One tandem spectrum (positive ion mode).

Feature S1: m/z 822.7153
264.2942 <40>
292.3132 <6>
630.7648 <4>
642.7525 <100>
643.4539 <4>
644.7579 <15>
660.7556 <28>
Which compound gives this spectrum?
Composition C50H96NO7+; not identified further. A better scan would help confirm this. Some main peaks are unassigned, so the spectrum may be mixed. Observed at 65.6 min.

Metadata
Sample origin: Homo sapiens
Acquired on: LTQ Orbitrap Velos
Method: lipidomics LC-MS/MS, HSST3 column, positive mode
Treatment: icMERS-CoV infection
Material: primary lung fibroblasts
Time: 0 h
Dataset: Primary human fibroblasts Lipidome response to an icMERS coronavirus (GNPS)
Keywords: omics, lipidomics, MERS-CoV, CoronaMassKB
